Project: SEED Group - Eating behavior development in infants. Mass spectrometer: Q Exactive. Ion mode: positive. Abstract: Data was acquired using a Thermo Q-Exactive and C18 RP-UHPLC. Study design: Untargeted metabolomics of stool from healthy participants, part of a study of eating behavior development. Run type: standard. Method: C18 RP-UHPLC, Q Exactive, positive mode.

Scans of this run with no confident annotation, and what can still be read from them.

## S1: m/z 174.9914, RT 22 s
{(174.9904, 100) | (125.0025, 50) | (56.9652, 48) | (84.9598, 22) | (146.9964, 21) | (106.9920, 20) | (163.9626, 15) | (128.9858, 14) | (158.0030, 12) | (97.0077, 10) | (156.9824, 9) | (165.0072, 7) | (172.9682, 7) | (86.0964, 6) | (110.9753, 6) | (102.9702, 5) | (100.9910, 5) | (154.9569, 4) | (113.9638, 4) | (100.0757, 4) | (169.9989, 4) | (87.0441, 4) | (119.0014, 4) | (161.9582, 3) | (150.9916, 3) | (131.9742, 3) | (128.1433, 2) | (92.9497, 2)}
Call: Reads as calcium adduct ion (CaC4H7O5+). (p = 0.75)

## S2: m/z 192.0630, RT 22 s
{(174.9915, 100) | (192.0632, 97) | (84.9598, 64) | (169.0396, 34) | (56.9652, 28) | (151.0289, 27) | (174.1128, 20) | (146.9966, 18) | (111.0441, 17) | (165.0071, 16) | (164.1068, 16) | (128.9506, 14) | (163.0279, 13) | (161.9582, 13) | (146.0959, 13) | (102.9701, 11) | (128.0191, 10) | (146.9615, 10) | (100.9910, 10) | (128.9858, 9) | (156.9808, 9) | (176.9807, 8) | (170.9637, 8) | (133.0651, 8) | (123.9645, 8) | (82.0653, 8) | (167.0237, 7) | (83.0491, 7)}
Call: Composition C8H11NNaO3+; not identified further. This ion alone may not settle the call. Much of the strong signal is not assigned to this ion.

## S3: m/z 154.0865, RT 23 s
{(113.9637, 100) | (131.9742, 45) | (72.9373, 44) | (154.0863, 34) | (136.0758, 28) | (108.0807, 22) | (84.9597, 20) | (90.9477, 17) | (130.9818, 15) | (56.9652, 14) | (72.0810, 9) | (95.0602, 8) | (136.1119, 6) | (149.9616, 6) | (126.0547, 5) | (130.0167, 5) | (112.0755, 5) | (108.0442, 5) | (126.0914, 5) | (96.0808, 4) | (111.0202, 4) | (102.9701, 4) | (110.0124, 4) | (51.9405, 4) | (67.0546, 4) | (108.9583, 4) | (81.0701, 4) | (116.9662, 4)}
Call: Composition C8H12NO2+; not identified further. This scan alone may not settle the call. Much of the strong signal is not assigned to this ion.

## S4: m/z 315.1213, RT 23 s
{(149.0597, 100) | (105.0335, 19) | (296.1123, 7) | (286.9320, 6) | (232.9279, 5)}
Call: Formula candidates: C18H19O5+ (score 0.26, explains 40%). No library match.

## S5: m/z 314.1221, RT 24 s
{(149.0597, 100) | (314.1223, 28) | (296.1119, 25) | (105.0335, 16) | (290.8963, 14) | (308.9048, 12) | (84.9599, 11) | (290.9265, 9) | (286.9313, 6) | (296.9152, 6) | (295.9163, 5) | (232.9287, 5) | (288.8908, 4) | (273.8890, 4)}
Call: Likely formula C14H19NO7 ([M+H]+, ion C14H20NO7+). Likely class: Carboxylic acids and derivatives. This scan alone may not settle the call. (p = 0.91).
Assigned peaks: 105.0335 = C7H5O+; 149.0597 = C9H9O2+ (loss of C5H11NO5); 296.1119 = C14H18NO6+ (loss of H2O); 314.1223 = C14H20NO7+ precursor
Possible structures for C14H19NO7 [M+H]+ (probability): O=C(O)C(Cc1ccc(O)cc1)NCC1(O)OCC(O)C1O (in silico) 12%; O=C(O)C(Cc1ccc(O)cc1)NCC(=O)C(O)C(O)CO (in silico) 5%; none of these 83%

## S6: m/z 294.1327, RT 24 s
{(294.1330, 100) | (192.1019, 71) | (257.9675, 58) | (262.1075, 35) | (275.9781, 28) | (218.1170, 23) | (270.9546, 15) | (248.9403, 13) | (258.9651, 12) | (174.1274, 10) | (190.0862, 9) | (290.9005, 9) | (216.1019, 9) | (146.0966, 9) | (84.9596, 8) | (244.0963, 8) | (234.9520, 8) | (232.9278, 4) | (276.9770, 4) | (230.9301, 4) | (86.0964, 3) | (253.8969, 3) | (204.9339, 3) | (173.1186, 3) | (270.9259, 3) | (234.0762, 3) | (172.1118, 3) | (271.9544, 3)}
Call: Ion formula probably C15H20NO5+. This scan alone may not settle the call. (p = 0.69).
Assigned peaks: 86.0964 = C5H12N+; 146.0966 = C10H12N+ (loss of C5H8O5); 174.1274 = C12H16N+ (loss of C3H4O5); 190.0862 = C11H12NO2+ (loss of C4H8O3); 192.1019 = C11H14NO2+ (loss of C4H6O3); 216.1019 = C13H14NO2+ (loss of C2H6O3); 218.1170 = C13H16NO2+ (loss of C2H4O3); 244.0963 = C14H14NO3+ (loss of CH6O2); 262.1075 = C14H16NO4+ (loss of CH4O); 294.1330 = C15H20NO5+ precursor

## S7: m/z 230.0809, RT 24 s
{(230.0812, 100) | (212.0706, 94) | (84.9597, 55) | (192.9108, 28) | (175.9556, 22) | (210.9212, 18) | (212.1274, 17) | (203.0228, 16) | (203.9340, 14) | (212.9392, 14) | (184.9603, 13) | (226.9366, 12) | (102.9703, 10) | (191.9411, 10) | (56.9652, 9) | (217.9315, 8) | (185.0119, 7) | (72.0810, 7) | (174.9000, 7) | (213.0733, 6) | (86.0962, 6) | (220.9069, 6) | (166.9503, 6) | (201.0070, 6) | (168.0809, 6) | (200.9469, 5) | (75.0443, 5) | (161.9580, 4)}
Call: Ion formula probably C13H12NO3+. The call may need more than this one scan.

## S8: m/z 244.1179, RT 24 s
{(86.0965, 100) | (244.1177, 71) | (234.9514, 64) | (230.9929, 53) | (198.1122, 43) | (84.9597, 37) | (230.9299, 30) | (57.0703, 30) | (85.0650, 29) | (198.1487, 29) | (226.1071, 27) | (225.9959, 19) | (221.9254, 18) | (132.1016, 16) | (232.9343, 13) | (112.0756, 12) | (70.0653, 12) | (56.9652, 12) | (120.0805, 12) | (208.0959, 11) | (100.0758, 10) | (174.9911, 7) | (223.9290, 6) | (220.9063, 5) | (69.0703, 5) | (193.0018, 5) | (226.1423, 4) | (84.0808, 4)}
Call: Composition C11H18NO5+; not identified further. This scan alone may not settle the call. (p = 0.96).
Assigned peaks: 57.0703 = C4H9+ (loss of C7H9NO5); 69.0703 = C5H9+ (loss of C6H9NO5); 70.0653 = C4H8N+ (loss of C7H10O5); 84.0808 = C5H10N+ (loss of C6H8O5); 85.0650 = C5H9O+ (loss of C6H9NO4); 86.0965 = C5H12N+ (loss of C6H6O5); 100.0758 = C5H10NO+ (loss of C6H8O4); 112.0756 = C6H10NO+ (loss of C5H8O4); 120.0805 = C8H10N+ (loss of C3H8O5); 132.1016 = C6H14NO2+ (loss of C5H4O3); 198.1122 = C10H16NO3+ (loss of CH2O2); 208.0959 = C11H14NO3+ (loss of 2 H2O); 226.1071 = C11H16NO4+ (loss of H2O); 244.1177 = C11H18NO5+ precursor
Possible structures for C11H19NO6 [M+H-H2O]+ (probability): O=C1CCCCN1CC1(O)OC(CO)C(O)C1O (in silico) 8%; O=C1CCCCN1CC1(O)OCC(O)C(O)C1O (in silico) 3%; none of these 89%

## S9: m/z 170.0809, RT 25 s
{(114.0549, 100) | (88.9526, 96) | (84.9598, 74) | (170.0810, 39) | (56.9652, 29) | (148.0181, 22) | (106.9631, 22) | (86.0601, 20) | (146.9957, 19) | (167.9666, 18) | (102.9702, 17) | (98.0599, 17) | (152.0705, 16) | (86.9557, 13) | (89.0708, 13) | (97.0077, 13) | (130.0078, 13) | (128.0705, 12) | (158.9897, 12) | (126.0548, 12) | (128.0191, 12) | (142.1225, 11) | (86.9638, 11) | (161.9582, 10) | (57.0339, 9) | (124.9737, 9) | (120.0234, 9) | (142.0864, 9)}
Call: Composition C8H12NO3+; not identified further. This scan alone may not settle the call. Much of the strong signal is not assigned to this ion.

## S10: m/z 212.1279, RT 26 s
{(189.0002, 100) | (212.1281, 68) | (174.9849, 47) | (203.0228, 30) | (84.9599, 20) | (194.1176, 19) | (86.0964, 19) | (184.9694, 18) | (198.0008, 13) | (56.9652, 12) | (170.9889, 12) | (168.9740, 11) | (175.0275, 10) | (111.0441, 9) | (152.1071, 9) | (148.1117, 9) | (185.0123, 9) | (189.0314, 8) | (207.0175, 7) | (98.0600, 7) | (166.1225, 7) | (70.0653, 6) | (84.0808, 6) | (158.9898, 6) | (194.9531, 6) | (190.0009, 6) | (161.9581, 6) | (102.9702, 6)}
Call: Ion formula probably C11H18NO3+. Much of the strong signal is not assigned to this ion.

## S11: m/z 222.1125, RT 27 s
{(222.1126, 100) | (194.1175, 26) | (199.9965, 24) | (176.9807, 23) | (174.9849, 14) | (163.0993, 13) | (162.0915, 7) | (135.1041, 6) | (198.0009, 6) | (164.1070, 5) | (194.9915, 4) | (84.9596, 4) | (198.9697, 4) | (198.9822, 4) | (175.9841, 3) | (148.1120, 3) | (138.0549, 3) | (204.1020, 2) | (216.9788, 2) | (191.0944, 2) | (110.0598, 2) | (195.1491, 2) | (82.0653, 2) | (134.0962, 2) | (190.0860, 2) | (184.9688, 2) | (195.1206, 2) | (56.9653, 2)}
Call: Ion formula probably C12H16NO3+.

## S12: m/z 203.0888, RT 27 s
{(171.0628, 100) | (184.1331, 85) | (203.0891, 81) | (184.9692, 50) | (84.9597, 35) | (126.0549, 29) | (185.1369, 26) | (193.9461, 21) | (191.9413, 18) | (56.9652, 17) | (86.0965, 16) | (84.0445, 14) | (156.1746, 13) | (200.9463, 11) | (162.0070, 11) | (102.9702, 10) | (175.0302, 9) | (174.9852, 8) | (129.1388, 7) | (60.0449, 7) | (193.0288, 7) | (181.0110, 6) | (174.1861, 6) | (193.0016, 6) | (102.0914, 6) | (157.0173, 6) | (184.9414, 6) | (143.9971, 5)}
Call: Mass differences fit CH4O to 171.0628. Fragments with one fitting formula: 126.0549 C6H8NO2+, 84.0445 C4H6NO+. No formula scored well. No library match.

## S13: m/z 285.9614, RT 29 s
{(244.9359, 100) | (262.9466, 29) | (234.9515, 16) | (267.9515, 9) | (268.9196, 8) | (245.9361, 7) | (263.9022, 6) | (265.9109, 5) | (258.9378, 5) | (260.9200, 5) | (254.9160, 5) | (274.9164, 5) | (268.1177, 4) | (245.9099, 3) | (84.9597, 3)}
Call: Likely inorganic or metal-containing ion. (p = 0.80)

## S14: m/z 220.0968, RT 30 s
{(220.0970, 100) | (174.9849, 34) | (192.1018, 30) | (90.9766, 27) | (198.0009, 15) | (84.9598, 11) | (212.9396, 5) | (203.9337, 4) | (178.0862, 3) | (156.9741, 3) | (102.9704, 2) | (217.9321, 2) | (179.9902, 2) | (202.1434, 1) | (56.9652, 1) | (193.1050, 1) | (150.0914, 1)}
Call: Composition C12H14NO3+; not identified further. This ion alone may not settle the call.

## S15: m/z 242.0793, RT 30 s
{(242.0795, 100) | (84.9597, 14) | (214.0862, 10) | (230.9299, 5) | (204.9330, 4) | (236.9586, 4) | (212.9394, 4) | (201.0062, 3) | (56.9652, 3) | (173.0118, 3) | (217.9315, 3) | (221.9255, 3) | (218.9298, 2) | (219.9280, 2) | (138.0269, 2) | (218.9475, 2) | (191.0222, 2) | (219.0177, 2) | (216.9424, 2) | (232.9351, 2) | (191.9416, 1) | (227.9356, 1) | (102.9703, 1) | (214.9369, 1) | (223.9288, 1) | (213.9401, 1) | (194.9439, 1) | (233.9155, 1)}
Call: No formula scored well. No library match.
